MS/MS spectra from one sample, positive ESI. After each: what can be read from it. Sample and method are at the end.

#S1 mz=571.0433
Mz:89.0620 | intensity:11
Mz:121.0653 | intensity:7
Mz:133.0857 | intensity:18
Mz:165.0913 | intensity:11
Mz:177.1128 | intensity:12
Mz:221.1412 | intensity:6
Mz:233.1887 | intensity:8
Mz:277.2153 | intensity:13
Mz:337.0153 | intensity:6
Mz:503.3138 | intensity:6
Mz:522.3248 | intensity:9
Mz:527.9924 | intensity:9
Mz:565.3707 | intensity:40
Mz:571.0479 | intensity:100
Small ions: 121.0653 C8H9O+. tR 0.9 min.

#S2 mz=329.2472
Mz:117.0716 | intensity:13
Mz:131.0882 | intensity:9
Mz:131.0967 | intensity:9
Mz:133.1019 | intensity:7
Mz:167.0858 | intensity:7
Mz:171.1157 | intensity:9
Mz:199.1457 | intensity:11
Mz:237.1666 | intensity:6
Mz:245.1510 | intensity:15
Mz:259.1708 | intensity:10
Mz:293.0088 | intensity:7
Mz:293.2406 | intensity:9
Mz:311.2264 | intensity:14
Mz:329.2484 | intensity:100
Tentative composition C22H33O2+. tR 1.0 min.

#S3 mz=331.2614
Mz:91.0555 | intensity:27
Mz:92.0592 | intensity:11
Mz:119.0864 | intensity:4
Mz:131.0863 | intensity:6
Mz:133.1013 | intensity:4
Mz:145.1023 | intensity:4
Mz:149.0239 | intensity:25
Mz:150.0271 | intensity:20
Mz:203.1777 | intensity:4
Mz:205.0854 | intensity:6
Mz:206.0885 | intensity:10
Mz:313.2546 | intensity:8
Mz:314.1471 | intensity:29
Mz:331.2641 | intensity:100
Tentative composition C22H35O2+. This scan alone may not settle the call. tR 1.1 min.

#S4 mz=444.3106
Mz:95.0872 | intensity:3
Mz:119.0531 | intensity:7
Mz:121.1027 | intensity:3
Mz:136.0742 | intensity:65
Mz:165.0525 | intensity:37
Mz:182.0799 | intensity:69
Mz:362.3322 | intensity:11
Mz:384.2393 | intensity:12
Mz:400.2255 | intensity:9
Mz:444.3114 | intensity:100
Tentative composition C27H42NO4+. The call may need more than this one scan. tR 1.0 min.

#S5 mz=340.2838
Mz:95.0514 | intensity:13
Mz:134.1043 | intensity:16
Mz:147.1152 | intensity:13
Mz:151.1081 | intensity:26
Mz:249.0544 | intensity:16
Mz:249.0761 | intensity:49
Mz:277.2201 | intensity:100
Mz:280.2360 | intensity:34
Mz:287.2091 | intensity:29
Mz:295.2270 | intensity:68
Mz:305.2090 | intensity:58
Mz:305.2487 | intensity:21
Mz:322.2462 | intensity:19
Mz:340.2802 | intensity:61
Tentative composition C20H38NO3+. tR 0.9 min.

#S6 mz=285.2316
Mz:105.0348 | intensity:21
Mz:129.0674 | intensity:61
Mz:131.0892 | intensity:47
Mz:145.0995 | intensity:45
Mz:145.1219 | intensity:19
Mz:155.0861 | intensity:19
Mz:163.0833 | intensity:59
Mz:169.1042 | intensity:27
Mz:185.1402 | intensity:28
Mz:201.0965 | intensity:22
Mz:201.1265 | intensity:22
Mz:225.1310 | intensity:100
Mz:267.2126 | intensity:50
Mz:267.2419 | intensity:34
Small ions: 155.0861 C12H11+. tR 0.9 min.

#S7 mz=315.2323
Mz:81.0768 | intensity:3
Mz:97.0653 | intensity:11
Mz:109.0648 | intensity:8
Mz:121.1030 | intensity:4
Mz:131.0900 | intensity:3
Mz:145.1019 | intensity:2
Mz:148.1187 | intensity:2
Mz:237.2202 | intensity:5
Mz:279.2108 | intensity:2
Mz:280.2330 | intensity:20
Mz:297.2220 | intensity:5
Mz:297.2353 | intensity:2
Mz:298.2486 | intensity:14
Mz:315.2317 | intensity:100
Composition C21H31O2+; not identified further. tR 0.9 min.

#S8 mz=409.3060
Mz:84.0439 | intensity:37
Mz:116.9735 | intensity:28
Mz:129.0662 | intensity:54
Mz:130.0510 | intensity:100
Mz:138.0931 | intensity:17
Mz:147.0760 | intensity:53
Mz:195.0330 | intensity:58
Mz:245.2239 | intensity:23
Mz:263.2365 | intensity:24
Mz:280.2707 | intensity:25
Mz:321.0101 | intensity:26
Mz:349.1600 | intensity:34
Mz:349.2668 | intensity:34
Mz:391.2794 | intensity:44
Small ions: 147.0760 C5H11N2O3+, 130.0510 C5H8NO3+, 84.0439 C4H6NO+. Often a marker: 84.0439 (glutamate or glutamine fragment); isomers are possible. tR 1.0 min.

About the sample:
Species: Rattus norvegicus
This injection: material: mammary gland fat pad; method: QTOF positive mode
Dataset: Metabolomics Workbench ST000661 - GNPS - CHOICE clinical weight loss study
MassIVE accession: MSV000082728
